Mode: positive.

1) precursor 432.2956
55.0546 6 C4H7+
57.0701 20 C4H9+
67.0543 16 C5H7+
69.0700 7 C5H9+
71.0492 34 C4H7O+
71.0856 40 C5H11+
81.0699 10 C6H9+
83.0855 12 C6H11+
85.1012 8 C6H13+
89.0596 23 C4H9O2+
93.0699 5 C7H9+
95.0854 13 C7H11+
97.1012 6 C7H13+
99.0804 46 C6H11O+
107.0853 6 C8H11+
109.1011 40 C8H13+
119.0857 5 C9H11+
123.1165 6 C9H15+
127.1114 5 C8H15O+
133.0860 9 C6H13O3+
133.1008 5 C10H13+
145.0856 6 C7H13O3+
149.0235 5 C8H5O3+
155.1067 5 C9H15O2+
173.1171 19 C9H17O3+
199.0735 5
243.1590 100 C13H23O4+ (C9H19NO3 lost)
244.1624 9
282.2794 7 C18H36NO+ (C4H6O6 lost)
299.1854 41 C16H27O5+ (C6H15NO2 lost)
300.1885 6
311.2945 18 C20H39O2+ (C2H3NO5 lost)
312.2987 5
327.2165 79 C18H31O5+ (C4H11NO2 lost)
328.2204 8
397.2983 6
-> Ion formula probably C22H42NO7+. Estimated probability 0.61. It comes off at 443 s.

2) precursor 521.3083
59.0494 11 C3H7O+
67.0543 5 C5H7+
71.0491 3 C4H7O+
71.0855 4 C5H11+
81.0699 4 C6H9+
83.0854 2 C6H11+
89.0597 4
95.0854 5 C7H11+
99.0804 3 C6H11O+
109.1011 9 C8H13+
117.0911 3 C6H13O2+
125.0962 3 C8H13O+
133.0858 3
145.0682 3
162.9897 5
171.0992 2 C7H16NaO3+
173.1175 3 C9H17O3+
178.9850 3
181.0006 8
195.0991 6 C9H16NaO3+
204.0163 4
223.1308 2 C11H20NaO3+
251.0650 4
321.1673 8 C16H26NaO5+
327.2166 5 C18H31O5+ (C9H15NaO3 lost)
349.1981 18 C18H30NaO5+ (C9H16O3 lost)
359.2090 4
391.2217 3
400.2355 3
405.2241 5 C21H34NaO6+ (C6H12O2 lost)
433.2551 6 C23H38NaO6+ (C4H8O2 lost)
439.1662 4
457.1755 3
480.1911 6
481.1878 3
521.3058 100 C27H46NaO8+ (precursor)
-> Ion formula probably C27H46NaO8+. Estimated probability 0.79. It comes off at 449 s.

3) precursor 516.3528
57.0702 4 C4H9+
59.0493 3
67.0543 33 C5H7+
69.0699 5 C5H9+
71.0492 18 C4H7O+
71.0855 13 C5H11+
81.0698 15 C6H9+
83.0854 5 C6H11+
85.0647 8 C5H9O+
89.0597 8
91.0545 3
93.0697 4
95.0855 16 C7H11+
99.0804 17 C6H11O+
107.0853 3
109.1011 71 C8H13+
110.1044 4
111.0804 3
119.0854 9 C9H11+
121.1007 3
123.1165 3
125.0962 3
133.0862 4
137.0963 4 C9H13O+
147.1166 7 C11H15+
155.1066 11 C9H15O2+
165.1272 5 C11H17O+
173.1171 34 C9H17O3+
299.1849 46 C16H27O5+
300.1890 4
327.2162 100 C18H31O5+ (C9H19NO3 lost)
328.2202 12
383.2423 47 C21H35O6+ (C6H15NO2 lost)
384.2455 6
411.2737 42 C23H39O6+ (C4H11NO2 lost)
412.2779 5
-> Ion formula probably C27H50NO8+. Estimated probability 0.74. It comes off at 450 s.

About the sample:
Source given for the study: built environment
Mass spectrometer: Q Exactive
Preparation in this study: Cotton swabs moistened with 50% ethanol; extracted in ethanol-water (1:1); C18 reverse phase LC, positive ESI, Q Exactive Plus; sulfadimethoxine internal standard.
Sample: setting: research building; extract: 50% ethanol; surface location: garbage_can; method: C18 positive ESI Q Exactive Plus; material: metal surface swab
Data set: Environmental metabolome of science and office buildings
